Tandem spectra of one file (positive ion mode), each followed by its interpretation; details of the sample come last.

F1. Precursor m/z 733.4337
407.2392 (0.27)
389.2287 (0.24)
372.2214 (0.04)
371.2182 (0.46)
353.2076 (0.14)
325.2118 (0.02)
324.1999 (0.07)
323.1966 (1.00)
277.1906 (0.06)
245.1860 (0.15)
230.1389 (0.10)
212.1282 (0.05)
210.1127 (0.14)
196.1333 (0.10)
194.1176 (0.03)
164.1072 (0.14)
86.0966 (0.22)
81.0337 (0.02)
Small ions: 164.1072 C10H14NO+, 86.0966 C5H12N+. Often a marker: 86.0966 (leucine or isoleucine immonium); isomers are possible. Retention time: 125 s.

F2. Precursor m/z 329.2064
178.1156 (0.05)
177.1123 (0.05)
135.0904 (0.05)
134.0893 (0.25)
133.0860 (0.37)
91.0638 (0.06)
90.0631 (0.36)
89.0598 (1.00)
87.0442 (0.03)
Small ions: 133.0860 C6H13O3+, 89.0598 C4H9O2+. Often a marker: 133.0860 (polyethylene glycol unit), 89.0598 (polyethylene glycol unit); isomers are possible. Retention time: 126 s.

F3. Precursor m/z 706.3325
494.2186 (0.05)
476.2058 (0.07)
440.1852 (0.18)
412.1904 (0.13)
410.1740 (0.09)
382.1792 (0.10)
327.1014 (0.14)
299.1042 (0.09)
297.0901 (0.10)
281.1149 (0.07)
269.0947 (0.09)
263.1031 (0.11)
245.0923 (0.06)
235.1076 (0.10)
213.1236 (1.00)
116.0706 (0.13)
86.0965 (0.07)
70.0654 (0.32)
Formula candidates: C38H48N3O10+ (100% of fragment height). Small ions: 116.0706 C5H10NO2+, 86.0965 C5H12N+, 70.0654 C4H8N+. Often a marker: 70.0654 (proline immonium); isomers are possible. Retention time: 127 s.

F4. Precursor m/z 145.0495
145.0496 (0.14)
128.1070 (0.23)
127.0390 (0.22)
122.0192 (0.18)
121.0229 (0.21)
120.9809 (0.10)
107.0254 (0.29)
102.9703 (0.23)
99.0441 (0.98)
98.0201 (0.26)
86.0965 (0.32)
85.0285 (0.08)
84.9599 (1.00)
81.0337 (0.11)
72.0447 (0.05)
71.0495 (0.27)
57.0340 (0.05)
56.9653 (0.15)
Mass differences fit H2O to 127.0390, CH2O2 to 99.0441, CH2O2 + H2O to 81.0337, C2H2O3 to 71.0495. Small ions: 127.0390 C6H7O3+, 99.0441 C5H7O2+, 85.0285 C4H5O2+, 81.0337 C5H5O+, 72.0447 C3H6NO+, 71.0495 C4H7O+. Retention time: 127 s.

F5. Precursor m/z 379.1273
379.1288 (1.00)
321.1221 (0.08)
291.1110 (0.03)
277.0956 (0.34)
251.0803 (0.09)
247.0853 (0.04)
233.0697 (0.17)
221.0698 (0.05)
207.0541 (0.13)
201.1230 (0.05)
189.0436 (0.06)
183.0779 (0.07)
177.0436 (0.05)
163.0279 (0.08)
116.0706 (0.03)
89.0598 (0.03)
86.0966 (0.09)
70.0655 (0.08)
Likely metal adduct ion. Retention time: 130 s.

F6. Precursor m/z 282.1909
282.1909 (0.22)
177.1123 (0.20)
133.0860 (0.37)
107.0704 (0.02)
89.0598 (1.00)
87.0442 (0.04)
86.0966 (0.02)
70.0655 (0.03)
[M+NH4]+ of C12H24O6, probably 18-Crown-6, C1COCCOCCOCCOCCOCCO1. Class: Organooxygen compounds. Retention time: 130 s.
Ranked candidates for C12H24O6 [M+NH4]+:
- 18-Crown-6, C1COCCOCCOCCOCCOCCO1, p=79%
- other, p=21%
Peaks:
- 89.0598 C4H9O2+
- 133.0860 C6H13O3+
- 177.1123 C8H17O4+
- 282.1909 C12H28NO6+ (precursor)

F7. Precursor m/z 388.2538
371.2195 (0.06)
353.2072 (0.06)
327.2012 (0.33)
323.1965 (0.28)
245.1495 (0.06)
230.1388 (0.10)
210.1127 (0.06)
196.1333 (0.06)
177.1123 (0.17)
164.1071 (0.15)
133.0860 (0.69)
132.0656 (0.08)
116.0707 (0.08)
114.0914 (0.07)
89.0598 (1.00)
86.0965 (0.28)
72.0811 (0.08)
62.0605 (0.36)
Best ion formula, uncertain: C16H38NO9+. Retention time: 130 s.
Peaks:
- 89.0598 C4H9O2+
- 133.0860 C6H13O3+
- 164.1071 C10H14NO+
- 177.1123 C8H17O4+
- 196.1333 C11H18NO2+
- 210.1127 C11H16NO3+
- 327.2012 C14H31O8+

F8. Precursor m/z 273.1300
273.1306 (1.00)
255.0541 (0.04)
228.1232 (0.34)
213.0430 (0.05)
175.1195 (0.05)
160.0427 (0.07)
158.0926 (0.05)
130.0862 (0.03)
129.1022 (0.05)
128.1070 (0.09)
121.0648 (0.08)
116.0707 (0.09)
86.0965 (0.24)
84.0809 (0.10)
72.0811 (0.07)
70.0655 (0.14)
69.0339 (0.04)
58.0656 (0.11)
Small ions: 158.0926 C6H12N3O2+, 121.0648 C8H9O+, 72.0811 C4H10N+, 70.0655 C4H8N+, 69.0339 C4H5O+, 58.0656 C3H8N+. Often a marker: 70.0655 (proline immonium); isomers are possible. Retention time: 131 s.

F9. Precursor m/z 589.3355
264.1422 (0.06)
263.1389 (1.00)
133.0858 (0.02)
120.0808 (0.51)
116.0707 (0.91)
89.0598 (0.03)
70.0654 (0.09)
Small ions: 120.0808 C8H10N+, 116.0707 C5H10NO2+, 70.0654 C4H8N+. Often a marker: 120.0808 (phenylalanine immonium); isomers are possible. Retention time: 131 s.

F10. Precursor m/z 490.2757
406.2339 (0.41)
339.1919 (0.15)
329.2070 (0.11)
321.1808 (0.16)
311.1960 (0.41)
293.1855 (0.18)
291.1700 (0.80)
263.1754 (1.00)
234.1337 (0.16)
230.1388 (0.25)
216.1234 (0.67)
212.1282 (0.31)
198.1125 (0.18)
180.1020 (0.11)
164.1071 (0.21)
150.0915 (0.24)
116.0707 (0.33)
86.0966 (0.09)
Ion C22H40N3O9+, likely [M+H]+ of C22H39N3O9; structure open. A better scan would help confirm this. Retention time: 131 s.
Peaks:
- 86.0966 C5H12N+
- 116.0707 C5H10NO2+
- 150.0915 C9H12NO+
- 164.1071 C10H14NO+
- 180.1020 C10H14NO2+
- 198.1125 C10H16NO3+
- 212.1282 C11H18NO3+
- 216.1234 C10H18NO4+
- 230.1388 C11H20NO4+
- 234.1337 C10H20NO5+
- 263.1754 C15H23N2O2+
- 293.1855 C16H25N2O3+
- 311.1960 C16H27N2O4+
- 329.2070 C16H29N2O5+
- 339.1919 C17H27N2O5+
- 406.2339 C21H32N3O5+

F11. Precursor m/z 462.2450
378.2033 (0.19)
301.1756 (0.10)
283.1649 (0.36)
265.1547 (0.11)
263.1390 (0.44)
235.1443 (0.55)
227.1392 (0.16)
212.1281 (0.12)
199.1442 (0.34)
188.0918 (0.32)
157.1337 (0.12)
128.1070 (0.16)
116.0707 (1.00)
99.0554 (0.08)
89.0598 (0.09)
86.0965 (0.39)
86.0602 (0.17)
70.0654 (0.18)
Ion C20H36N3O9+, likely [M+H]+ of C20H35N3O9; structure open. Retention time: 131 s.
Ranked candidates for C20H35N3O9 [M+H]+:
- CC(C)CC(NC(=O)C(C)NCC(=O)C(O)C(O)C(O)CO)C(=O)N1CCCC1C(=O)O (in silico), p=7%
- CCC(C)C(NC(=O)C(C)NCC(=O)C(O)C(O)C(O)CO)C(=O)N1CCCC1C(=O)O (in silico), p=5%
- other, p=88%
Peaks:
- 70.0654 C4H8N+
- 86.0602 C4H8NO+
- 86.0965 C5H12N+
- 89.0598 C4H9O2+
- 99.0554 C4H7N2O+
- 116.0707 C5H10NO2+
- 128.1070 C7H14NO+
- 157.1337 C8H17N2O+
- 188.0918 C8H14NO4+
- 199.1442 C10H19N2O2+
- 212.1281 C11H18NO3+
- 227.1392 C11H19N2O3+
- 235.1443 C13H19N2O2+
- 265.1547 C14H21N2O3+
- 283.1649 C14H23N2O4+
- 301.1756 C14H25N2O5+
- 378.2033 C19H28N3O5+

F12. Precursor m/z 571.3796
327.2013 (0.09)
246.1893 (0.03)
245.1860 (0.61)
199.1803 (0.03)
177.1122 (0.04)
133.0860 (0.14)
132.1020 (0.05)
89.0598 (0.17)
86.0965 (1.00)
Formula candidates: C26H55N2O11+ (92% of fragment height). Small ions: 133.0860 C6H13O3+, 132.1020 C6H14NO2+, 89.0598 C4H9O2+, 86.0965 C5H12N+. Often a marker: 89.0598 (polyethylene glycol unit), 86.0965 (leucine or isoleucine immonium); isomers are possible. Retention time: 131 s.

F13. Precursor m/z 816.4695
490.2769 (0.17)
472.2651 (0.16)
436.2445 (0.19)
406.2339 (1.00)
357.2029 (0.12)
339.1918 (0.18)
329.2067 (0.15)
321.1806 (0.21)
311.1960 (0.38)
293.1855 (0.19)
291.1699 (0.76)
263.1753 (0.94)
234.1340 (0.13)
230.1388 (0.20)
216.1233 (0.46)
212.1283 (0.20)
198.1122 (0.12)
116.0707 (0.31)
Small ions: 116.0707 C5H10NO2+. Retention time: 132 s.

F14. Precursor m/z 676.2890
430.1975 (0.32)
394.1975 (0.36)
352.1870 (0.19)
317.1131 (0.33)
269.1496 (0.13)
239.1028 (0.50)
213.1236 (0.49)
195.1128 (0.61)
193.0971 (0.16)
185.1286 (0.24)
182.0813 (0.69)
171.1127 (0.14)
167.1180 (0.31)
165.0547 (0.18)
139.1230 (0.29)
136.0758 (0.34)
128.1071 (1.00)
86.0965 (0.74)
Formula candidates: C25H42N9O13+ (100% of fragment height). Small ions: 167.1180 C9H15N2O+, 139.1230 C8H15N2+, 136.0758 C8H10NO+, 128.1071 C7H14NO+, 86.0965 C5H12N+. Often a marker: 136.0758 (tyrosine immonium), 86.0965 (leucine or isoleucine immonium); isomers are possible. Retention time: 132 s.

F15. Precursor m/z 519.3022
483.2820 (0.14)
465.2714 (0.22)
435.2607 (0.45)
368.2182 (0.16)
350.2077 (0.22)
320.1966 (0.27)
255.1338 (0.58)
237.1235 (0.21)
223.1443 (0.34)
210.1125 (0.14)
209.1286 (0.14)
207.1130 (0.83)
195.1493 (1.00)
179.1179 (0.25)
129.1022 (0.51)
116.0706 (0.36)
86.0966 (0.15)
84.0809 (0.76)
Ion C23H43N4O9+, likely [M+H]+ of C23H42N4O9; structure open. Retention time: 133 s.
Peaks:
- 84.0809 C5H10N+
- 86.0966 C5H12N+
- 116.0706 C5H10NO2+
- 129.1022 C6H13N2O+
- 179.1179 C10H15N2O+
- 195.1493 C11H19N2O+
- 207.1130 C11H15N2O2+
- 209.1286 C11H17N2O2+
- 210.1125 C11H16NO3+
- 223.1443 C12H19N2O2+
- 237.1235 C12H17N2O3+
- 255.1338 C12H19N2O4+
- 350.2077 C20H30O5+•
- 368.2182 C18H30N3O5+
- 465.2714 C23H37N4O6+
- 483.2820 C23H39N4O7+

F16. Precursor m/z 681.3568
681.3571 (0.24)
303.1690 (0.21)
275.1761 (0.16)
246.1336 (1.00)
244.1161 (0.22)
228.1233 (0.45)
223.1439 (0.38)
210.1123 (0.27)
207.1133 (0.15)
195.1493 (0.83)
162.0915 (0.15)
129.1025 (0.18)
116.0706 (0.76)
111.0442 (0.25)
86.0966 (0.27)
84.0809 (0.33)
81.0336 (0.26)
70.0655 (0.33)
Small ions: 129.1025 C6H13N2O+, 116.0706 C5H10NO2+, 111.0442 C6H7O2+, 86.0966 C5H12N+, 84.0809 C5H10N+, 81.0336 C5H5O+, 70.0655 C4H8N+. Often a marker: 86.0966 (leucine or isoleucine immonium), 84.0809 (lysine or pipecolate immonium), 70.0655 (proline immonium); isomers are possible. Retention time: 134 s.

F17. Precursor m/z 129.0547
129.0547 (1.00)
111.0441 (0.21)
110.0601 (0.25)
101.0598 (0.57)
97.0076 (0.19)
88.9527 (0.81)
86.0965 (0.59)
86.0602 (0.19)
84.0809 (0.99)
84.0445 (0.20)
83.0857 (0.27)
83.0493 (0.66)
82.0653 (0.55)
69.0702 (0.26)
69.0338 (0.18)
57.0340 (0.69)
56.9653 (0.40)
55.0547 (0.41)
Mass differences fit H2O to 111.0441, CO to 101.0598, CH2O2 to 83.0493, C2H2O3 to 55.0547. Small ions: 111.0441 C6H7O2+, 101.0598 C5H9O2+, 84.0445 C4H6NO+, 83.0493 C5H7O+, 69.0702 C5H9+, 69.0338 C4H5O+, 57.0340 C3H5O+, 55.0547 C4H7+. Often a marker: 84.0445 (glutamate or glutamine fragment); isomers are possible. Retention time: 135 s.

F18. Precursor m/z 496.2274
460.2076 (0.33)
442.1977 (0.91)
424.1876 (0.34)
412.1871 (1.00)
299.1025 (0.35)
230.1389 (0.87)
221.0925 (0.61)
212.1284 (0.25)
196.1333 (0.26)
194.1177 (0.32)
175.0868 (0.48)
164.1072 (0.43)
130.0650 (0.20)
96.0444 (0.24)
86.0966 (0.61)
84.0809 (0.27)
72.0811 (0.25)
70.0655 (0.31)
Ion C23H34N3O9+, likely [M+H]+ of C23H33N3O9; structure open. Retention time: 135 s.
Ranked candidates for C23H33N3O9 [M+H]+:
- CC(C)CC(NCC(=O)C(O)C(O)C(O)CO)C(=O)NC(Cc1c[nH]c2ccc(O)cc12)C(=O)O (in silico), p=8%
- CCC(C)C(NCC(=O)C(O)C(O)C(O)CO)C(=O)NC(Cc1c[nH]c2ccc(O)cc12)C(=O)O (in silico), p=7%
- other, p=85%
Peaks:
- 70.0655 C4H8N+
- 72.0811 C4H10N+
- 84.0809 C5H10N+
- 86.0966 C5H12N+
- 96.0444 C5H6NO+
- 130.0650 C9H8N+
- 164.1072 C10H14NO+
- 175.0868 C10H11N2O+
- 194.1177 C11H16NO2+
- 196.1333 C11H18NO2+
- 212.1284 C11H18NO3+
- 221.0925 C11H13N2O3+
- 230.1389 C11H20NO4+
- 412.1871 C22H26N3O5+
- 424.1876 C23H26N3O5+
- 442.1977 C23H28N3O6+
- 460.2076 C23H30N3O7+

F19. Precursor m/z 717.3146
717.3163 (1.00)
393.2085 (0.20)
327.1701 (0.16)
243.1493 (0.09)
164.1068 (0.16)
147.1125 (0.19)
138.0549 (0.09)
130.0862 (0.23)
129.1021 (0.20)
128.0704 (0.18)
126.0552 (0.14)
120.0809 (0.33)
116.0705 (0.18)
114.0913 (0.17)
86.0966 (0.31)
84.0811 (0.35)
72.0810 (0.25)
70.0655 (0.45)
Mass differences fit C12H20O10 to 393.2085. Small ions: 147.1125 C6H15N2O2+, 138.0549 C7H8NO2+, 130.0862 C6H12NO2+, 129.1021 C6H13N2O+, 126.0552 C6H8NO2+, 120.0809 C8H10N+, 116.0705 C5H10NO2+, 114.0913 C6H12NO+, 86.0966 C5H12N+, 84.0811 C5H10N+, 72.0810 C4H10N+, 70.0655 C4H8N+. Often a marker: 120.0809 (phenylalanine immonium), 86.0966 (leucine or isoleucine immonium), 84.0811 (lysine or pipecolate immonium); isomers are possible. Retention time: 137 s.

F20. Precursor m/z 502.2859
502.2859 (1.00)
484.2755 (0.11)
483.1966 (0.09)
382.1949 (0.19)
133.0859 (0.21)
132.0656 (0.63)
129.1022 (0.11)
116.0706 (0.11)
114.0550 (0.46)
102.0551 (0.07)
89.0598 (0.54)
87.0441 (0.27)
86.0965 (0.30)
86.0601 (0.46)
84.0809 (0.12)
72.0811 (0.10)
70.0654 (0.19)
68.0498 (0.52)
Best ion formula, uncertain: C21H44NO12+. Retention time: 137 s.
Peaks:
- 68.0498 C4H6N+
- 70.0654 C4H8N+
- 72.0811 C4H10N+
- 84.0809 C5H10N+
- 86.0601 C4H8NO+
- 86.0965 C5H12N+
- 87.0441 C4H7O2+
- 89.0598 C4H9O2+
- 102.0551 C4H8NO2+
- 114.0550 C5H8NO2+
- 116.0706 C5H10NO2+
- 132.0656 C5H10NO3+
- 133.0859 C6H13O3+
- 484.2755 C21H42NO11+
- 502.2859 C21H44NO12+ (precursor)

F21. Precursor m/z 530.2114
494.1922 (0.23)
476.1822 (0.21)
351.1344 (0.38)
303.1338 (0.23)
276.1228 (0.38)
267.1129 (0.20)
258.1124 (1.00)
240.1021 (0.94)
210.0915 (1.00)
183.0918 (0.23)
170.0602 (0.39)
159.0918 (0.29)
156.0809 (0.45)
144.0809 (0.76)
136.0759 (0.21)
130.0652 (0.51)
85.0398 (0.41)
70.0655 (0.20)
Ion C26H32N3O9+, likely [M+H]+ of C26H31N3O9; structure open. Retention time: 139 s.
Ranked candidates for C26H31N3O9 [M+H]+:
- NC(Cc1cn(C2OC(CO)C(O)C(O)C2O)c2ccccc12)C(=O)NC(Cc1ccc(O)cc1)C(=O)O (in silico), p=6%
- NC(Cc1c(C2OC(CO)C(O)C(O)C2O)[nH]c2ccccc12)C(=O)NC(Cc1ccc(O)cc1)C(=O)O (in silico), p=5%
- other, p=89%
Peaks:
- 70.0655 C4H8N+
- 85.0398 C3H5N2O+
- 130.0652 C9H8N+
- 136.0759 C8H10NO+
- 144.0809 C10H10N+
- 156.0809 C11H10N+
- 159.0918 C10H11N2+
- 170.0602 C11H8NO+
- 183.0918 C12H11N2+
- 210.0915 C14H12NO+
- 240.1021 C15H14NO2+
- 258.1124 C15H16NO3+
- 267.1129 C16H15N2O2+
- 276.1228 C15H18NO4+
- 303.1338 C16H19N2O4+
- 351.1344 C20H19N2O4+
- 476.1822 C26H26N3O6+
- 494.1922 C26H28N3O7+

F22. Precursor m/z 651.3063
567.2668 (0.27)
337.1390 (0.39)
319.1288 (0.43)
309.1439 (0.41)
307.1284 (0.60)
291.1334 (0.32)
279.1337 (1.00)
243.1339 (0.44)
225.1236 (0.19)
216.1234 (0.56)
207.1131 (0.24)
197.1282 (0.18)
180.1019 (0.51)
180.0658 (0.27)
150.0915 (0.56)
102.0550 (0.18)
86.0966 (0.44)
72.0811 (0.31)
Formula candidates: C39H43N2O7+ (100% of fragment height). Small ions: 150.0915 C9H12NO+, 102.0550 C4H8NO2+, 86.0966 C5H12N+, 72.0811 C4H10N+. Often a marker: 86.0966 (leucine or isoleucine immonium); isomers are possible. Retention time: 139 s.

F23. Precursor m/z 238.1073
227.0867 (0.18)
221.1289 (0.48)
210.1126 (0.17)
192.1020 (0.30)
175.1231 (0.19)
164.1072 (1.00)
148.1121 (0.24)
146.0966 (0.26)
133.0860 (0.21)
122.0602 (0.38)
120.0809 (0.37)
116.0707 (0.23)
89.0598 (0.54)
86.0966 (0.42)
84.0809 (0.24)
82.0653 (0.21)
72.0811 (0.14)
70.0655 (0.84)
Ion C12H16NO4+, likely [M+H]+ of C12H15NO4; structure open. Class: Carboxylic acids and derivatives. Retention time: 139 s.
Ranked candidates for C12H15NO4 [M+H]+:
- CC1OC(=O)C(n2c(C=O)ccc2CO)C1C, p=24%
- CC1OC(=O)Cn2c(C=O)ccc2C(O)C1C, p=17%
- 2-(N-formyl-4-hydroxyanilino)-3-methylbutanoic acid, CC(C)C(C(=O)O)N(C=O)c1ccc(O)cc1, p=6%
- CC(C)C(C(=O)O)N(C=O)C=Cc1ccco1 (in silico), p=4%
- other, p=49%
Peaks:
- 70.0655 C4H8N+
- 72.0811 C4H10N+
- 82.0653 C5H8N+
- 84.0809 C5H10N+
- 86.0966 C5H12N+
- 89.0598 C4H9O2+
- 116.0707 C5H10NO2+
- 120.0809 C8H10N+
- 122.0602 C7H8NO+
- 133.0860 C6H13O3+
- 146.0966 C10H12N+
- 148.1121 C10H14N+
- 164.1072 C10H14NO+
- 192.1020 C11H14NO2+
- 210.1126 C11H16NO3+

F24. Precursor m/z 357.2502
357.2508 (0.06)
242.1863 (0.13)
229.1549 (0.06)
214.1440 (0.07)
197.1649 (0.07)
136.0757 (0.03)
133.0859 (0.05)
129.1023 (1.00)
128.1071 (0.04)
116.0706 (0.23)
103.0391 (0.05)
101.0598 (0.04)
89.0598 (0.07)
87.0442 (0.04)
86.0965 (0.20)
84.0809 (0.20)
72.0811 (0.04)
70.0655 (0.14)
[M+H]+ of C17H32N4O4; a weak lead is Lys-Leu-Pro, CC(C)CC(NC(=O)C(N)CCCCN)C(=O)N1CCCC1C(=O)O or something close to it. Class: Carboxylic acids and derivatives. Retention time: 139 s.
Ranked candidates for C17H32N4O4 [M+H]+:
- Lys-Leu-Pro, CC(C)CC(NC(=O)C(N)CCCCN)C(=O)N1CCCC1C(=O)O, p=11%
- Lys-Ile-Pro, CCC(C)C(NC(=O)C(N)CCCCN)C(=O)N1CCCC1C(=O)O, p=11%
- other, p=78%
Peaks:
- 70.0655 C4H8N+
- 84.0809 C5H10N+
- 86.0965 C5H12N+
- 87.0442 C4H7O2+
- 103.0391 C4H7O3+
- 116.0706 C5H10NO2+
- 129.1023 C6H13N2O+
- 197.1649 C11H21N2O+
- 214.1440 C11H20NO3+
- 229.1549 C11H21N2O3+
- 242.1863 C12H24N3O2+
- 357.2508 C17H33N4O4+ (precursor)

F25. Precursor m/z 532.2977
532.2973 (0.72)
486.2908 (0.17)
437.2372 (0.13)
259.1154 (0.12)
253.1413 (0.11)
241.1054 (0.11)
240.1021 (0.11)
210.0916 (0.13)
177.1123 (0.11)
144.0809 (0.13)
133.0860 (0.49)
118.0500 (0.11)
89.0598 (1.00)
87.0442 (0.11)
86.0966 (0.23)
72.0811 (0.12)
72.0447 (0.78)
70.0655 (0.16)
Best ion formula, uncertain: C22H46NO13+. This ion alone may not settle the call. Retention time: 140 s.
Peaks:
- 70.0655 C4H8N+
- 72.0447 C3H6NO+
- 72.0811 C4H10N+
- 86.0966 C5H12N+
- 87.0442 C4H7O2+
- 89.0598 C4H9O2+
- 118.0500 C4H8NO3+
- 133.0860 C6H13O3+
- 144.0809 C10H10N+
- 177.1123 C8H17O4+
- 210.0916 C14H12NO+
- 240.1021 C15H14NO2+
- 437.2372 C20H37O10+
- 486.2908 C21H44NO11+
- 532.2973 C22H46NO13+ (precursor)

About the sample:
Source: Homo sapiens
Acquired on: Q Exactive
Study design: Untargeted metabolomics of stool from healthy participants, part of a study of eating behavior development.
Sample metadata: extract: ethanol-water (9:1); material: stool; method: C18 RP-UHPLC, Q Exactive, positive mode; clinical group: healthy
Dataset: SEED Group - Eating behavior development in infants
